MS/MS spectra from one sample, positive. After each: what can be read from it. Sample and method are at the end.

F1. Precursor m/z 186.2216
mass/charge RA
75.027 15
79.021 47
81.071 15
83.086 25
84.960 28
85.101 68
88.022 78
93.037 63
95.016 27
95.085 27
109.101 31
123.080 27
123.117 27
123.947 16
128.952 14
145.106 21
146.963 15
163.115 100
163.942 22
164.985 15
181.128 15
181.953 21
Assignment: Ion formula probably C12H28N+. Some main peaks are unassigned, so the spectrum may be mixed. Observed at 4.1 min.

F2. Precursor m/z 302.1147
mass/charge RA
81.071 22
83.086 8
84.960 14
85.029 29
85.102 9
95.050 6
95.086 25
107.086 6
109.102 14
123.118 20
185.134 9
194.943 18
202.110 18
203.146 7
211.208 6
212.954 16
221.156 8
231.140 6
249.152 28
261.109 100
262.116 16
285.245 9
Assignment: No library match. No formula scored well. Small ions: 109.102 C8H13+, 107.086 C8H11+, 95.086 C7H11+, 85.102 C6H13+, 85.029 C4H5O2+, 83.086 C6H11+. Observed at 4.2 min.

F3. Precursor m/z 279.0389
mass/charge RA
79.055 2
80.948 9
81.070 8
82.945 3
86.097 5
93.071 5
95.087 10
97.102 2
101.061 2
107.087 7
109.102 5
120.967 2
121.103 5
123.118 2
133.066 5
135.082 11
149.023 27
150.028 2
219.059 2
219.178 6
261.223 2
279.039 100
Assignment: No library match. No formula scored well. Small ions: 101.061 C5H9O2+. Observed at 4.2 min.

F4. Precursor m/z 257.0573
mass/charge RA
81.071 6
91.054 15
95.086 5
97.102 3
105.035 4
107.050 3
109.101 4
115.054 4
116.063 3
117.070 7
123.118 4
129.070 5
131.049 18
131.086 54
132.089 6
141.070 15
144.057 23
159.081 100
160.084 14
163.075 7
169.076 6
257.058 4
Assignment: Ion formula probably C11H14O5P+. (p = 0.61). Observed at 4.2 min.
Fragment ions: 81.071 = C6H9+; 91.054 = C7H7+; 95.086 = C7H11+; 115.054 = C9H7+; 117.070 = C9H9+; 129.070 = C10H9+; 131.049 = C9H7O+; 131.086 = C10H11+; 141.070 = C11H9+; 144.057 = C10H8O+•; 159.081 = C11H11O+; 163.075 = C10H11O2+; 257.058 = C11H14O5P+ precursor

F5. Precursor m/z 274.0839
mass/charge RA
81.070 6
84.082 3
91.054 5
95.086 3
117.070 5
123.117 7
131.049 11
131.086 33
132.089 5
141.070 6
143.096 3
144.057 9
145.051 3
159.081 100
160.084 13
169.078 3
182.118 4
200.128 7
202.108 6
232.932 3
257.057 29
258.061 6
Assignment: Ion formula probably C11H17NO5P+. (p = 0.63). Observed at 4.2 min.
Fragment ions: 81.070 = C6H9+; 91.054 = C7H7+; 117.070 = C9H9+; 131.049 = C9H7O+; 131.086 = C10H11+; 141.070 = C11H9+; 182.118 = C10H16NO2+; 257.057 = C11H14O5P+

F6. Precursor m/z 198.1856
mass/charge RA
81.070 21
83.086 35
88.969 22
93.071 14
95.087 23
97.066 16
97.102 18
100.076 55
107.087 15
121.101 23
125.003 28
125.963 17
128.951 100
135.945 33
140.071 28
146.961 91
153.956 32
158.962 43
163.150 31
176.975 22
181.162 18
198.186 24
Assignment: Ion formula C12H24NO+; adduct and structure open. Another ion of the same compound would help confirm this. Some main peaks are unassigned, so the spectrum may be mixed. Observed at 4.3 min.

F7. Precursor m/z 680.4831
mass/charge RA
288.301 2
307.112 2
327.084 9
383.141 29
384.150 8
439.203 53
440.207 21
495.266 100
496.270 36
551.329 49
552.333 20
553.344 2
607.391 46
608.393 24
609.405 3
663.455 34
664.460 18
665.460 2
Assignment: [M+NH4]+ of C42H63O4P, probably Tris(2,4-di-tert-butylphenyl)phosphate, CC(C)(C)c1ccc(OP(=O)(Oc2ccc(C(C)(C)C)cc2C(C)(C)C)Oc2ccc(C(C)(C)C)cc2C(C)(C)C)c(C(C)(C)C)c1. Likely class: Organic phosphoric acids and derivatives. (p = 0.86). Observed at 4.3 min.
Candidates for C42H63O4P [M+NH4]+, with the chance of each: Tris(2,4-di-tert-butylphenyl)phosphate, CC(C)(C)c1ccc(OP(=O)(Oc2ccc(C(C)(C)C)cc2C(C)(C)C)Oc2ccc(C(C)(C)C)cc2C(C)(C)C)c(C(C)(C)C)c1: 0.86; other: 0.14
Fragment ions: 383.141 = C22H24O4P+; 439.203 = C26H32O4P+; 495.266 = C30H40O4P+; 551.329 = C34H48O4P+; 607.391 = C38H56O4P+; 663.455 = C42H64O4P+; 664.460 = C42H65O4P+•

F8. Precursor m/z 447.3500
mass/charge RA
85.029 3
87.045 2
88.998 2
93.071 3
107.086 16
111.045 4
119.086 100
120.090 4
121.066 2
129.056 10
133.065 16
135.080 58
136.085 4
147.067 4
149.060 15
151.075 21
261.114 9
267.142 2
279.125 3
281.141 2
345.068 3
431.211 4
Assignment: Ion formula probably C28H47O4+. (p = 0.88). Observed at 4.3 min.
Fragment ions: 107.086 = C8H11+; 111.045 = C6H7O2+; 119.086 = C9H11+; 133.065 = C9H9O+; 135.080 = C9H11O+; 149.060 = C9H9O2+; 151.075 = C9H11O2+

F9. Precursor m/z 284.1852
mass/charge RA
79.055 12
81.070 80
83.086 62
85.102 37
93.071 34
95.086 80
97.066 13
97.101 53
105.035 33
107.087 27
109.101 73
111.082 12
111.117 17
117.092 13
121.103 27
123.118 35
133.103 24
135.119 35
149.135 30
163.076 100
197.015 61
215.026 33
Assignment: Ion formula probably C15H26NO4+. Observed at 4.3 min.

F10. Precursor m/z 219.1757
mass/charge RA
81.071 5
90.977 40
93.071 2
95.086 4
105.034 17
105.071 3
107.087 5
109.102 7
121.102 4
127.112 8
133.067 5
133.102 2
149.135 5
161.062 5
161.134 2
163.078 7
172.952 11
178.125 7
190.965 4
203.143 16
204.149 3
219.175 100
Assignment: Ion formula C15H23O+; adduct and structure open. Observed at 4.3 min.

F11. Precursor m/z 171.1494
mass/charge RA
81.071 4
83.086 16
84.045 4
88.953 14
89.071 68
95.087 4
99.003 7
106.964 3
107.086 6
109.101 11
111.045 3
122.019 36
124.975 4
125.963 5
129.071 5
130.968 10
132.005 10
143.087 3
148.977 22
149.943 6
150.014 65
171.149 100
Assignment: Ion formula probably C9H19N2O+. This spectrum alone may not be enough to confirm it. Observed at 4.4 min.

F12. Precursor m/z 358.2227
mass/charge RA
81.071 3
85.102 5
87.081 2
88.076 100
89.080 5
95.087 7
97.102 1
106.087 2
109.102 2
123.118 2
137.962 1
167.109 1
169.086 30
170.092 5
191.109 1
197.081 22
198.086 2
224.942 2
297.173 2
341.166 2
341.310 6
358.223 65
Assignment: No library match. Candidate ion formulas, none certain: C18H32NO6+, score 0.77. Under C18H32NO6+: assigned ions: 197.081 C10H13O4+, 169.086 C9H13O3+, 95.087 C7H11+, 88.076 C4H10NO+, 85.102 C6H13+. Observed at 4.4 min.

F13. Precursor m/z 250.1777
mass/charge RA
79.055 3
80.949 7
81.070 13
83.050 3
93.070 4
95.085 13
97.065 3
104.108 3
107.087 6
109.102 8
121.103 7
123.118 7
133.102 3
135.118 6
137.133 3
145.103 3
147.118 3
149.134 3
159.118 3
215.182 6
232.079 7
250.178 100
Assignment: Ion formula C13H25NNaO2+; adduct and structure open. Another ion of the same compound would help confirm this. Observed at 4.4 min.

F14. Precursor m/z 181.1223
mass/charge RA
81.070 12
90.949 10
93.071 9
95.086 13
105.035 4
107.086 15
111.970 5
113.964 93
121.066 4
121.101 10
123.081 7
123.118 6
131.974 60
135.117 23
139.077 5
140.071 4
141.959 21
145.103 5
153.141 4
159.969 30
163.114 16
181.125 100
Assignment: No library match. No formula scored well. Small ions: 123.081 C8H11O+, 107.086 C8H11+, 95.086 C7H11+, 81.070 C6H9+. Observed at 4.4 min.

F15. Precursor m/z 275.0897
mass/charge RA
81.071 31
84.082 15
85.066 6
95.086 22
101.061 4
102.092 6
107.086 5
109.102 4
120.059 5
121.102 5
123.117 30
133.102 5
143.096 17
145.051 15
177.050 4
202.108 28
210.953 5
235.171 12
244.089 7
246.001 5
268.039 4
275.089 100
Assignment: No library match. No formula scored well. Small ions: 133.102 C10H13+, 109.102 C8H13+, 107.086 C8H11+, 102.092 C5H12NO+, 95.086 C7H11+, 85.066 C5H9O+, 84.082 C5H10N+, 81.071 C6H9+. Observed at 4.4 min.

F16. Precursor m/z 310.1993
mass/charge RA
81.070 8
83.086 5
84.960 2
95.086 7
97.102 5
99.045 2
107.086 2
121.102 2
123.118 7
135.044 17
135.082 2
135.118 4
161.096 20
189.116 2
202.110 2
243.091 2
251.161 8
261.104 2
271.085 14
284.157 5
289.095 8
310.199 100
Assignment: C15H29NNaO4+; most likely C15H29NO4 as [M+Na]+. No structure assigned. Another ion of the same compound would help confirm this. (p = 0.82). Observed at 4.5 min.
Fragment ions: 81.070 = C6H9+; 83.086 = C6H11+; 95.086 = C7H11+; 97.102 = C7H13+; 99.045 = C5H7O2+; 107.086 = C8H11+; 135.044 = C8H7O2+; 161.096 = C11H13O+; 251.161 = C13H24NaO3+; 310.199 = C15H29NNaO4+ precursor

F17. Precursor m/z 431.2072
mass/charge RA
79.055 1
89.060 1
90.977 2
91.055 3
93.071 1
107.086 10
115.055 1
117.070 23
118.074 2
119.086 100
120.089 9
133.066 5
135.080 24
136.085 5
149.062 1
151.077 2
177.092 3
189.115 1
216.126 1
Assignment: Ion formula probably C24H31O7+. (p = 0.63). Observed at 4.5 min.
Fragment ions: 107.086 = C8H11+; 117.070 = C9H9+; 119.086 = C9H11+; 135.080 = C9H11O+

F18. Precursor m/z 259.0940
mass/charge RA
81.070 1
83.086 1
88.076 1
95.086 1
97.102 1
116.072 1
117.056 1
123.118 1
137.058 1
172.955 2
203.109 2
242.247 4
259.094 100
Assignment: Ion formula probably C13H16NaO4+. A better scan would help confirm this. Observed at 4.5 min.

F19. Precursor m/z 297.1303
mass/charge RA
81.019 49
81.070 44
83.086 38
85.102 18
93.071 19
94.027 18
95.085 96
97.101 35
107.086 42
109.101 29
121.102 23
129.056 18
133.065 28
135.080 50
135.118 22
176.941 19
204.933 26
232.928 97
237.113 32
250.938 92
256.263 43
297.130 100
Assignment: Ion formula probably C13H22NaO6+. This spectrum alone may not be enough to confirm it. (p = 0.53). Observed at 4.5 min.
Fragment ions: 81.019 = CH5O4+; 81.070 = C6H9+; 83.086 = C6H11+; 85.102 = C6H13+; 93.071 = C7H9+; 95.085 = C7H11+; 97.101 = C7H13+; 107.086 = C8H11+; 109.101 = C8H13+; 133.065 = C9H9O+; 135.080 = C9H11O+; 237.113 = C13H17O4+; 297.130 = C13H22NaO6+ precursor

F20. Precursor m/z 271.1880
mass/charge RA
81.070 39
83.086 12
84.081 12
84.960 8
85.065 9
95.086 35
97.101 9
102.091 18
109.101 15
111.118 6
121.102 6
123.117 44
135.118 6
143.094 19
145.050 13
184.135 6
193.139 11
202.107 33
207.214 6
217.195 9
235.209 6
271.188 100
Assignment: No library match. No formula scored well. Small ions: 84.081 C5H10N+. Observed at 4.5 min.

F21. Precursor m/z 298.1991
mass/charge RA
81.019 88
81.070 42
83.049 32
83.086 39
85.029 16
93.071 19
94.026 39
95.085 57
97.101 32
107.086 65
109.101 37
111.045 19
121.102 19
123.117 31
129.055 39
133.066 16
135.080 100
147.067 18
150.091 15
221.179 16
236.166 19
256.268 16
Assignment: Ion formula probably C14H29NNaO4+. Another ion of the same compound would help confirm this. (p = 0.69). Observed at 4.5 min.
Fragment ions: 81.019 = CH5O4+; 81.070 = C6H9+; 83.049 = C5H7O+; 83.086 = C6H11+; 85.029 = C4H5O2+; 93.071 = C7H9+; 94.026 = C3H5NNaO+; 95.085 = C7H11+; 97.101 = C7H13+; 107.086 = C8H11+; 109.101 = C8H13+; 129.055 = C6H9O3+; 135.080 = C9H11O+; 150.091 = C9H12NO+

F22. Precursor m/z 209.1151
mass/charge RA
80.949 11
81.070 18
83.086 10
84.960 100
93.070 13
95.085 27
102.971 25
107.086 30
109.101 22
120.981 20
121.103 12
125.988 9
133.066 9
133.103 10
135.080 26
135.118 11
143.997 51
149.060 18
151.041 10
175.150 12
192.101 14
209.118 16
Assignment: Ion formula C10H18NaO3+; adduct and structure open. Another ion of the same compound would help confirm this. Some main peaks are unassigned, so the spectrum may be mixed. Observed at 4.5 min.

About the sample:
Organisms in the study include: Homo sapiens, Propionibacterium acnes
Instrument: Q Exactive
Study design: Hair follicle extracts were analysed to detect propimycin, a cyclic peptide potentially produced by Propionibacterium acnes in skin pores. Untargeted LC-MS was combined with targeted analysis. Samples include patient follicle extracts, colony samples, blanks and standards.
Preparation in this study: Hair follicle extracts analysed by LC-MS/MS on a Q Exactive (untargeted); targeted detection on a triple quadrupole.
Material: hair follicle extract
Study: hair follicles propimycin detection
Accession: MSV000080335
